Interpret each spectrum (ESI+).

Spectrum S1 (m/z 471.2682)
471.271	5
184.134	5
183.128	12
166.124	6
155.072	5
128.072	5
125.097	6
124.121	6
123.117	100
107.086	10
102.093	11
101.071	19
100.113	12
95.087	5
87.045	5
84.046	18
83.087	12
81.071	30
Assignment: Low-mass fragments fit 125.097 C8H13O+, 107.086 C8H11+, 101.071 C4H9N2O+, 81.071 C6H9+. No formula scored well. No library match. Eluted at 4.3 min.

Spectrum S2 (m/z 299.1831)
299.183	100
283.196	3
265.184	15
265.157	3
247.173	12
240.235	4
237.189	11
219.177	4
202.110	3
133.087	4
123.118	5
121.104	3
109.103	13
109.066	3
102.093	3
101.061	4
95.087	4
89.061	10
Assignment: The ion is C14H28NaO5+. Another ion of the same compound would help confirm this. Eluted at 4.3 min.

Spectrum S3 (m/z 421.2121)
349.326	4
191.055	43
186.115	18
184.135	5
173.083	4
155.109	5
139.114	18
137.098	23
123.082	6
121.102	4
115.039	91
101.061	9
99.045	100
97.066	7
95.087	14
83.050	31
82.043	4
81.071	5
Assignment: Tentative composition C25H29N2O4+. (p = 0.60). Eluted at 4.4 min.
Peaks:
- 83.050: C5H7O+
- 97.066: C6H9O+
- 99.045: C5H7O2+
- 115.039: C5H7O3+
- 121.102: C9H13+
- 186.115: C12H14N2+•

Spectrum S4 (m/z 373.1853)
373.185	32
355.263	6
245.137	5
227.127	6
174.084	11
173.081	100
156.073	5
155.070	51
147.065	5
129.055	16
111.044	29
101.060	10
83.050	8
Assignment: Likely formula C18H28O8 ([M+H]+, ion C18H29O8+). (p = 0.87). Eluted at 4.3 min.
Ranked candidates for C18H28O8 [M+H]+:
- O=C1CCCCC(=O)OCCOC(=O)CCCCC(=O)OCCCCO1 (in silico) (0.12)
- O=C1CCCCC(=O)OCCCCOC(=O)CCC(=O)OCCCCO1 (in silico) (0.03)
- none of these (0.85)
Peaks:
- 83.050: C5H7O+
- 101.060: C5H9O2+
- 111.044: C6H7O2+
- 129.055: C6H9O3+
- 147.065: C6H11O4+
- 155.070: C8H11O3+
- 173.081: C8H13O4+
- 227.127: C12H19O4+
- 373.185: C18H29O8+ precursor

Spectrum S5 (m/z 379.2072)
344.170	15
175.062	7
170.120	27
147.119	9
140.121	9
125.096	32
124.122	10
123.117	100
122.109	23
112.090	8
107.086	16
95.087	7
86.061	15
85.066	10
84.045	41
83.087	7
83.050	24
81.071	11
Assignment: Tentative composition C16H31N2O8+. (p = 0.61). Eluted at 4.4 min.
Peaks:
- 81.071: C6H9+
- 83.050: C5H7O+
- 84.045: C4H6NO+
- 86.061: C4H8NO+
- 107.086: C8H11+
- 125.096: C8H13O+
- 344.170: C16H26NO7+ (loss of H2O + NH3)

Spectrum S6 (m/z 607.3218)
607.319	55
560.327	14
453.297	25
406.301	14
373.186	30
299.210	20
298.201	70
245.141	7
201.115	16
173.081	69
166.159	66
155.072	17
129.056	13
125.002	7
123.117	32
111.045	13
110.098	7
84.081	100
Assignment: Low-mass fragments fit 166.159 C11H20N+, 84.081 C5H10N+. Often a marker: 84.081 (lysine or pipecolate immonium); isomers are possible. No formula scored well. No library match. Eluted at 4.4 min.

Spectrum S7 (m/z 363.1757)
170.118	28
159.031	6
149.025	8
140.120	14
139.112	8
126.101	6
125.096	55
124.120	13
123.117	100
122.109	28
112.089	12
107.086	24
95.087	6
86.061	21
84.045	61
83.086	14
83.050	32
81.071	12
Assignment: Low-mass fragments fit 107.086 C8H11+, 84.045 C4H6NO+, 83.086 C6H11+, 83.050 C5H7O+. Often a marker: 84.045 (glutamate or glutamine fragment); isomers are possible. Tentative formulas, best first: C15H27N2O8+ 0.23. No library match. Eluted at 4.4 min.

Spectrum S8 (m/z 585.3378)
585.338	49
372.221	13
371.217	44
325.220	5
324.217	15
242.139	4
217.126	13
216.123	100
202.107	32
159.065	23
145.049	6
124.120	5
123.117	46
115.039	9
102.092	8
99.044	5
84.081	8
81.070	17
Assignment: Tentative composition C29H49N2O10+. (p = 0.58). Eluted at 4.4 min.
Peaks:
- 81.070: C6H9+
- 84.081: C5H10N+
- 99.044: C5H7O2+
- 102.092: C5H12NO+
- 115.039: C5H7O3+
- 145.049: C6H9O4+
- 159.065: C7H11O4+
- 202.107: C9H16NO4+
- 216.123: C10H18NO4+
- 242.139: C12H20NO4+
- 324.217: C18H30NO4+
- 371.217: C18H31N2O6+
- 585.338: C29H49N2O10+ precursor

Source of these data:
Listed for the study as a whole: Homo sapiens, environmental samples
MS platform: Orbitrap (Q-Exactive)
Preparation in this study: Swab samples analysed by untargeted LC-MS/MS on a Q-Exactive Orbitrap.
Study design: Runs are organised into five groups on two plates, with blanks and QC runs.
Sample: material: swab
